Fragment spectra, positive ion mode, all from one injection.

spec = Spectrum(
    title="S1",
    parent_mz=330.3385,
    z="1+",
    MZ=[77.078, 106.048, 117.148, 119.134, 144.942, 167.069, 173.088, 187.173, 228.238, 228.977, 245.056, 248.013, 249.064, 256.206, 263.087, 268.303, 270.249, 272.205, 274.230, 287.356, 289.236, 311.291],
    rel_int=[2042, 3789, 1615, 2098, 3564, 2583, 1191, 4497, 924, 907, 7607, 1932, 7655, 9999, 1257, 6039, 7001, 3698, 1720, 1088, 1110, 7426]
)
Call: Best ion formula, uncertain: C20H44NO2+. Some main peaks are unassigned, so the spectrum may be mixed. Retention 33.7 min.

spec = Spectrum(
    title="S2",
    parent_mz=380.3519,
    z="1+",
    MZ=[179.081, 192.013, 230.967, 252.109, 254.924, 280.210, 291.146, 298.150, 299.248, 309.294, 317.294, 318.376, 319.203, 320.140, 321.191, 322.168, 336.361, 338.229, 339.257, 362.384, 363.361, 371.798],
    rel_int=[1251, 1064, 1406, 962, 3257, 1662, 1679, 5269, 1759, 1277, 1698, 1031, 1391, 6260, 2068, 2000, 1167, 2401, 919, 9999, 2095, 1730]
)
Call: Best ion formula, uncertain: C22H47NNaO2+. Another ion of the same compound would help confirm this. Some main peaks are unassigned, so the spectrum may be mixed. Retention 33.7 min.

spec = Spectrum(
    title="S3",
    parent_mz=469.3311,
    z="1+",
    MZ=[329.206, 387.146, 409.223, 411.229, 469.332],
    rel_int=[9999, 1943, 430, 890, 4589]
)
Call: Best ion formula, uncertain: C28H46NaO4+. A better scan would help confirm this. Retention 33.7 min.

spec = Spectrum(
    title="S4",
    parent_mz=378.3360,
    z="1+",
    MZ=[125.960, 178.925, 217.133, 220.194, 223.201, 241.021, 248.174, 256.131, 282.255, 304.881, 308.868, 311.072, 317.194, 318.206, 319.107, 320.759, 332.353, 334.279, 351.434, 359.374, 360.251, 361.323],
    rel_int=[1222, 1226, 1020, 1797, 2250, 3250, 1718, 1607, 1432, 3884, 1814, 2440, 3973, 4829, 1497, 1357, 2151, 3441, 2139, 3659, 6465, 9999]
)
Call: Ion formula C22H45NNaO2+; adduct and structure open. Another ion of the same compound would help confirm this. Some main peaks are unassigned, so the spectrum may be mixed. Retention 33.7 min.

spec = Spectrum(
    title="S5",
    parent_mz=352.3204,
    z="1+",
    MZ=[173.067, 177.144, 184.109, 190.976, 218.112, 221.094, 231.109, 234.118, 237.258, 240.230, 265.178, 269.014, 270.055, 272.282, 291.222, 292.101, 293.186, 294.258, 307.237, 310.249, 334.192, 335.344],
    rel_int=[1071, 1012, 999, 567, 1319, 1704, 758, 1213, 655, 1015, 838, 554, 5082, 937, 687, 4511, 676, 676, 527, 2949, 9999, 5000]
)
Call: Best ion formula, uncertain: C20H43NNaO2+. Another ion of the same compound would help confirm this. Some main peaks are unassigned, so the spectrum may be mixed. Retention 33.7 min.

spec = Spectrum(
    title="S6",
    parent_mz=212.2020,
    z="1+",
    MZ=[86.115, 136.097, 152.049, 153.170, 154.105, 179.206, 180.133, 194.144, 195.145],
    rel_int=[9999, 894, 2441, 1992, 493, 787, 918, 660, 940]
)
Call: Best ion formula, uncertain: C13H26NO+. A better scan would help confirm this. Some main peaks are unassigned, so the spectrum may be mixed. Retention 33.8 min.

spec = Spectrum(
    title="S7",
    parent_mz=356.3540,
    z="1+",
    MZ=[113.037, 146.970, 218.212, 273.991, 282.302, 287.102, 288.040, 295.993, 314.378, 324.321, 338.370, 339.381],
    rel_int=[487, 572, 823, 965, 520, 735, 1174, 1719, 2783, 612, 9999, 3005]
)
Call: Ion formula C22H46NO2+; adduct and structure open. Some main peaks are unassigned, so the spectrum may be mixed. Retention 33.8 min.

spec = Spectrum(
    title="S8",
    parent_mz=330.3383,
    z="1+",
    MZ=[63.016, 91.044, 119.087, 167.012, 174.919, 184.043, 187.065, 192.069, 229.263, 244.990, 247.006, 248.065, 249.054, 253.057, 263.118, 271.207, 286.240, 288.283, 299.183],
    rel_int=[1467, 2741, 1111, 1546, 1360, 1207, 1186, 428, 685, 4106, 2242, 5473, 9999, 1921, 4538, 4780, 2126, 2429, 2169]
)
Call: Best ion formula, uncertain: C20H44NO2+. Some main peaks are unassigned, so the spectrum may be mixed. Retention 33.8 min.

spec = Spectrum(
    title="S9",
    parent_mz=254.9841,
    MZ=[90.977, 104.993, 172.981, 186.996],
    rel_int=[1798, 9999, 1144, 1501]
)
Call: Likely salt cluster ion: C5H7O6Na4+. (p = 0.97). Retention 33.9 min.

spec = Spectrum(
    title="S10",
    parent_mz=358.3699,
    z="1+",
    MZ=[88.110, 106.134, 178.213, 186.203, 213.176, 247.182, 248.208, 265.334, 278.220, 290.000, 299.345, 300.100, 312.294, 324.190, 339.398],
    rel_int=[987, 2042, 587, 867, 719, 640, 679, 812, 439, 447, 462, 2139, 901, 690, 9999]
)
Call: Best ion formula, uncertain: C22H48NO2+. Retention 33.9 min.

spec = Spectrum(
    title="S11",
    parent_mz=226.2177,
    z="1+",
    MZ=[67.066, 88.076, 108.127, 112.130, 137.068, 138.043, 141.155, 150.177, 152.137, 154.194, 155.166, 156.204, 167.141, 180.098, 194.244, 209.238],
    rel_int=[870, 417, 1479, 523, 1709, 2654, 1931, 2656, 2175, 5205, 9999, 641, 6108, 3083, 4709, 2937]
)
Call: Best ion formula, uncertain: C14H28NO+. A better scan would help confirm this. Some main peaks are unassigned, so the spectrum may be mixed. Retention 34.0 min.

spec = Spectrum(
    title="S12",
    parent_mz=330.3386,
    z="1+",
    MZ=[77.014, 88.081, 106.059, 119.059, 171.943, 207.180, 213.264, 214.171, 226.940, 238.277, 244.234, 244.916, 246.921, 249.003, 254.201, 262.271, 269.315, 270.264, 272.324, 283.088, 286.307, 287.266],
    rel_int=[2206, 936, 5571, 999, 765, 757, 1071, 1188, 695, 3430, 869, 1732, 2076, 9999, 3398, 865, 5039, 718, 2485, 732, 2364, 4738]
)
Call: Best ion formula, uncertain: C20H44NO2+. Some main peaks are unassigned, so the spectrum may be mixed. Retention 34.0 min.

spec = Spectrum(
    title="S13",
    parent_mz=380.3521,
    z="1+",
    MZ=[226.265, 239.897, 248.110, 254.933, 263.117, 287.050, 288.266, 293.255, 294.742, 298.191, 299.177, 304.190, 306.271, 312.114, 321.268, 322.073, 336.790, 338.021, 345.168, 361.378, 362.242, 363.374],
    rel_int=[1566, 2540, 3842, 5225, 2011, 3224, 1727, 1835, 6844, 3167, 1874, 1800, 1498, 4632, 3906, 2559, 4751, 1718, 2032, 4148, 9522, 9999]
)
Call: Best ion formula, uncertain: C22H47NNaO2+. Another ion of the same compound would help confirm this. Retention 34.0 min.

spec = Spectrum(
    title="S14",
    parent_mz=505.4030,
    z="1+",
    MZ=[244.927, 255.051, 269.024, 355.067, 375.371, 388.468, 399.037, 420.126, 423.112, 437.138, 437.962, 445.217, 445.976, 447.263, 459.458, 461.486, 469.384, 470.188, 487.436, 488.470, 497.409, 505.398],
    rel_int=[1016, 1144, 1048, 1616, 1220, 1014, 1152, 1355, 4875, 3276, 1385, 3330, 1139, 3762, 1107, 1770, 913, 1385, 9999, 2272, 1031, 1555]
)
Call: Best ion formula, uncertain: C30H53N2O4+. A better scan would help confirm this. Some main peaks are unassigned, so the spectrum may be mixed. Retention 34.0 min.

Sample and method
Sample origin: Homo sapiens
MS platform: LTQ Orbitrap Velos
Run details: material: cells; treatment: viral protein NSP11 plasmid; strain: HEK293T; time: 48 h
Title: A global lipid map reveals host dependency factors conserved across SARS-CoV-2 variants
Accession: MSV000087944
